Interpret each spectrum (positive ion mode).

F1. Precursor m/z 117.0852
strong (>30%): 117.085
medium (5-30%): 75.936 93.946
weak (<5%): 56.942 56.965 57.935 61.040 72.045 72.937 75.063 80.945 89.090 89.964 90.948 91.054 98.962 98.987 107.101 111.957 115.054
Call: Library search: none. Formula: undetermined. Mass differences fit CO to 89.090. CE 20.

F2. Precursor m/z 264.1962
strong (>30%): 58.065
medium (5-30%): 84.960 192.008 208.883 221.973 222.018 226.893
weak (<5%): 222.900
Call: C16H26NO2+; most likely C16H25NO2 as [M+H]+. No structure assigned. This scan alone may not settle the call. CE 30.
Annotated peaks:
58.065 C3H8N+
Possible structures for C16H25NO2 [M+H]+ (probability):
Tramadol, COc1cccc(C2(O)CCCCC2CN(C)C)c1 (39%)
Desvenlafaxine, CN(C)CC(c1ccc(O)cc1)C1(O)CCCCC1 (10%)
CC1CCCC(CN(C)C)C1(O)c1cccc(O)c1 (4%)
CC1CCC(CN(C)C)C(O)(c2cccc(O)c2)C1 (3%)
not listed (44%)

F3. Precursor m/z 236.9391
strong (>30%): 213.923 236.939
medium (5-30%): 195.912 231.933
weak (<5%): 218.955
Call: Reads as inorganic or metal-containing ion. CE 10.

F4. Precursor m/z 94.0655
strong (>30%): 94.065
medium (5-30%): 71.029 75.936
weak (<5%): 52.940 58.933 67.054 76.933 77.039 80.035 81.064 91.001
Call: The ion is C6H8N+. CE 20.

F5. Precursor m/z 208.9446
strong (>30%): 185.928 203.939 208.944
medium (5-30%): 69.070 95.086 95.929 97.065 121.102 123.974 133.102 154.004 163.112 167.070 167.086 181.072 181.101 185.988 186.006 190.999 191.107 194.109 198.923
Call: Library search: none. Formula: undetermined. CE 20.

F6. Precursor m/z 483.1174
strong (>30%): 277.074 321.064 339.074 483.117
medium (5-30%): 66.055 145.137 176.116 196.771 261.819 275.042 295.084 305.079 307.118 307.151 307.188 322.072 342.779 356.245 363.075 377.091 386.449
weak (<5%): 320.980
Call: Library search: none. Tentative formulas, best first: C22H24KN2O8+ (65% of fragment height). Mass differences fit C6H10O5 to 321.064. CE 25.

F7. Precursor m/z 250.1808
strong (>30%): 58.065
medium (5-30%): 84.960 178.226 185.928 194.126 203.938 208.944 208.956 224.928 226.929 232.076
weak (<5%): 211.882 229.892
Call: [M+H]+ of C15H23NO2; best candidate, uncertain: N,O-Desmethyltramadol, CN(C)CC1CCCCC1(O)c1cccc(O)c1. This scan alone may not settle the call. CE 30.
Annotated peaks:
58.065 C3H8N+
Possible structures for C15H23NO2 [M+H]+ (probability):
N,O-Desmethyltramadol, CN(C)CC1CCCCC1(O)c1cccc(O)c1 (54%)
COc1cccc(C2(O)CCCC2CN(C)C)c1 (5%)
not listed (41%)

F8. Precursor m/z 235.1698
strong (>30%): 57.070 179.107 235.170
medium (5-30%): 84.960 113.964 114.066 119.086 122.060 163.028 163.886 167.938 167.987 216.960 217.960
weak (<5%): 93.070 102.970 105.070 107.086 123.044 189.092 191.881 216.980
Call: C15H23O2+; most likely C15H22O2 as [M+H]+. No structure assigned. CE 30.
Annotated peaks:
235.170 precursor
179.107 C11H15O2+ (loss of C4H8)
123.044 C7H7O2+
119.086 C9H11+
107.086 C8H11+
105.070 C8H9+
93.070 C7H9+
57.070 C4H9+
Possible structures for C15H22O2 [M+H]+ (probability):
Petasol, C=C(C)C1CC2(C)C(=CC1=O)CCC(O)C2C (21%)
not listed (79%)

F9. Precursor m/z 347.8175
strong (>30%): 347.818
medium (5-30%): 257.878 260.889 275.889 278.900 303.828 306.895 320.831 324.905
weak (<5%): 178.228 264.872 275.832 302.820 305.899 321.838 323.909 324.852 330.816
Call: Reads as inorganic or metal-containing ion. CE 10.

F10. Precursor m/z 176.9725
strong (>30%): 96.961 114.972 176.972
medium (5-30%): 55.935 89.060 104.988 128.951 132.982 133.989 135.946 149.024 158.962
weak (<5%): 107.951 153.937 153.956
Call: Reads as inorganic or metal-containing ion. CE 20.

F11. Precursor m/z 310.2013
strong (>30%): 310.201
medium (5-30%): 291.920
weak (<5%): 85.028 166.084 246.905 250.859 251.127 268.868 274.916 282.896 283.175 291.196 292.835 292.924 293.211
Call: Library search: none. Formula: undetermined. Mass differences fit C3H9N to 251.127. By mass alone: 85.028 C4H5O2+. CE 10.

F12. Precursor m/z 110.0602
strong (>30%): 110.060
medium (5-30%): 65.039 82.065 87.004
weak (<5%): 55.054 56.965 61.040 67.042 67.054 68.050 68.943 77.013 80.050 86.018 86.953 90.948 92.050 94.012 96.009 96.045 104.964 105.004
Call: The ion is C6H8NO+. CE 25.

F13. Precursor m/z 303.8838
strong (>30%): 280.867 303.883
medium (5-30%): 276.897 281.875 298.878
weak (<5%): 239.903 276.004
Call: Reads as inorganic or metal-containing ion. CE 10.

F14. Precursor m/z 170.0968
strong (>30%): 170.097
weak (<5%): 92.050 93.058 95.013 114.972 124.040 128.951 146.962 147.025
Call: Best ion formula, uncertain: C12H12N+. This spectrum alone may not be enough to confirm it. CE 15.

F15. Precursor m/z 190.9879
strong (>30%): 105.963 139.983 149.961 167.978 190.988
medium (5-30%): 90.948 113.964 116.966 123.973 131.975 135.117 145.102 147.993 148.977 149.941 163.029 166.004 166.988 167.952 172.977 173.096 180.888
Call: Reads as inorganic or metal-containing ion. CE 20.

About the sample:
Organism listed for the study: Homo sapiens
Title: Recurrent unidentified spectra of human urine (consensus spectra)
